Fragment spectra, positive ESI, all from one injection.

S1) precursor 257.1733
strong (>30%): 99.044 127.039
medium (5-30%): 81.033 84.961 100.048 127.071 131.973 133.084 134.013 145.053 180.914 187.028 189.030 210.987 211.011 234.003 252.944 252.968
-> Ion formula probably C14H25O4+. Estimated probability 0.65. Eluted at 4.4 min.
Peaks:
  81.033 = C5H5O+ loss of C9H20O3
  99.044 = C5H7O2+ loss of C9H18O2
  127.039 = C6H7O3+ loss of C8H18O

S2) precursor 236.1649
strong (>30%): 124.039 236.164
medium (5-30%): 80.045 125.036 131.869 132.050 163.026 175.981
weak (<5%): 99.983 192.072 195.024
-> Likely formula C14H21NO2 ([M+H]+, ion C14H22NO2+). A better scan would help confirm this. Estimated probability 0.92. Eluted at 4.8 min.
Possible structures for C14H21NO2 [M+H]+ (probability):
  octan-2-yl pyridine-4-carboxylate, CCCCCCC(C)OC(=O)c1ccncc1: 0.11
  not listed: 0.89
Peaks:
  124.039 = C6H6NO2+ loss of C8H16
  236.164 = C14H22NO2+ (precursor)

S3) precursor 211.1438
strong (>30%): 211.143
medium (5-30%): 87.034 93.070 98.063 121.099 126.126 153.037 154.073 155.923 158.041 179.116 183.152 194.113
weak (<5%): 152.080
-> Likely formula C11H18N2O2 ([M+H]+, ion C11H19N2O2+). Eluted at 5.4 min.

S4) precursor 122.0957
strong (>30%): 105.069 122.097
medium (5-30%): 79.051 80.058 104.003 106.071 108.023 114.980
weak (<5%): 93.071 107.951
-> Composition C8H12N+; not identified further. A better scan would help confirm this. Estimated probability 0.98. Eluted at 4.8 min.
Peaks:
  105.069 = C8H9+ loss of NH3
  122.097 = C8H12N+ (precursor)

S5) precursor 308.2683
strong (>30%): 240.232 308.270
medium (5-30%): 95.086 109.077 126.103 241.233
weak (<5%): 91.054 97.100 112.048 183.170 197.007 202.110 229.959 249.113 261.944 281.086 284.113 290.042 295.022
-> Ion formula probably C18H34N3O+. A better scan would help confirm this. Estimated probability 0.73. Eluted at 4.9 min.
Possible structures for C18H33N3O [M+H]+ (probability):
  N-(3-imidazol-1-ylpropyl)dodecanamide, CCCCCCCCCCCC(=O)NCCCn1ccnc1: 0.24
  not listed: 0.76
Peaks:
  95.086 = C7H11+
  240.232 = C15H30NO+ loss of C3H4N2
  308.270 = C18H34N3O+ (precursor)

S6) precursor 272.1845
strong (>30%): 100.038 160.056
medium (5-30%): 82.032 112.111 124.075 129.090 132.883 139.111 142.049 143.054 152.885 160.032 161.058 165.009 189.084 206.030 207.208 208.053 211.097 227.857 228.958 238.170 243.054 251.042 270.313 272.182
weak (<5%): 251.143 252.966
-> Ion formula probably C14H26NO4+. Estimated probability 0.83. Eluted at 4.3 min.
Peaks:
  100.038 = C4H6NO2+ loss of C10H20O2
  112.111 = C7H14N+ loss of C7H12O4
  124.075 = C7H10NO+ loss of C7H16O3
  129.090 = C7H13O2+ loss of C7H13NO2
  139.111 = C9H15O+ loss of C5H11NO3
  142.049 = C6H8NO3+ loss of C8H18O
  272.182 = C14H26NO4+ (precursor)

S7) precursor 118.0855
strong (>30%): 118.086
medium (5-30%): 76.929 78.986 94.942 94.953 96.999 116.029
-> Composition C5H12NO2+; not identified further. A better scan would help confirm this. Eluted at 5.8 min.

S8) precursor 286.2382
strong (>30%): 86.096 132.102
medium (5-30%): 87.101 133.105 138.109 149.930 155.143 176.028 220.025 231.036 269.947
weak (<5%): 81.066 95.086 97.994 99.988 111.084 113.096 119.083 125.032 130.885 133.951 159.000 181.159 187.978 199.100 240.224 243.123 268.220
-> Likely formula C16H31NO3 ([M+H]+, ion C16H32NO3+). A better scan would help confirm this. Estimated probability 0.74. Eluted at 4.4 min.
Peaks:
  86.096 = C5H12N+
  95.086 = C7H11+ loss of C9H21NO3
  132.102 = C6H14NO2+ loss of C10H18O
  155.143 = C10H19O+ loss of C6H13NO2

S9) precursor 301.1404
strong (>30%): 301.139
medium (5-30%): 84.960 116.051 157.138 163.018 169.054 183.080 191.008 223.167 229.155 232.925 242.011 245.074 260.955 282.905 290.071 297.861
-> Ion formula probably C16H22NaO4+. A better scan would help confirm this. Eluted at 5.0 min.

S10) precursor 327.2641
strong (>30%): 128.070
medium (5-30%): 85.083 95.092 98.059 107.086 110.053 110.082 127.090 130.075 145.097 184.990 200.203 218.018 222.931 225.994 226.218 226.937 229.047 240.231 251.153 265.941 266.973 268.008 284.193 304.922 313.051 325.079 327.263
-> Likely formula C18H34N2O3 ([M+H]+, ion C18H35N2O3+). Estimated probability 0.84. Eluted at 4.6 min.
Peaks:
  98.059 = C5H8NO+
  107.086 = C8H11+
  128.070 = C6H10NO2+ loss of C12H25NO
  145.097 = C6H13N2O2+ loss of C12H22O
  240.231 = C15H30NO+ loss of C3H5NO2
  327.263 = C18H35N2O3+ (precursor)

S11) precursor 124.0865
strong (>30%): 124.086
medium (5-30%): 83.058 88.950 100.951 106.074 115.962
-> Ion formula probably C6H10N3+. A better scan would help confirm this. Eluted at 5.6 min.

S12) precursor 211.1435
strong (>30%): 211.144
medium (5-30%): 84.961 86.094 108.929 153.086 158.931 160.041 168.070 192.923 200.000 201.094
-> Composition C11H19N2O2+; not identified further. A better scan would help confirm this. Some main peaks are unassigned, so the spectrum may be mixed. Eluted at 4.8 min.

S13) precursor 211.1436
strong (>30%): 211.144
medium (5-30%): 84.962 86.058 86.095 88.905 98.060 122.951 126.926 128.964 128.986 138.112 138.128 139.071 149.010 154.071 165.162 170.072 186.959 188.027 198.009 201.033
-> Composition C11H19N2O2+; not identified further. A better scan would help confirm this. Eluted at 4.3 min.

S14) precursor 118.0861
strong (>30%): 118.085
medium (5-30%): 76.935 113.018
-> Ion formula probably C5H12NO2+. A better scan would help confirm this. Eluted at 4.9 min.

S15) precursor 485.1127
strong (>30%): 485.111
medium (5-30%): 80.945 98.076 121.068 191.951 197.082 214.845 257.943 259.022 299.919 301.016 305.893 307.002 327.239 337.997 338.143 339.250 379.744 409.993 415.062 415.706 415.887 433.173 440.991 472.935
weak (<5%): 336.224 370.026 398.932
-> Ion formula probably C23H21F3N2NaO3S+. Another ion of the same compound would help confirm this. Eluted at 5.9 min.

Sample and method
Organism listed for the study: Homo sapiens
Mass spectrometer: maXis
Study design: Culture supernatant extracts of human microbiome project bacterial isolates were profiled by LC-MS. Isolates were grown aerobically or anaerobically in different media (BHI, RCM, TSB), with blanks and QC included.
This injection: material: culture supernatant; extract: SPE, 100% methanol elution; setting: anaerobic; method: C18 reverse phase, positive ESI, maXis Impact HD; strain: Gardnerella vaginalis JCP7719; medium: tryptic soy broth
Study: HMP cultures full set
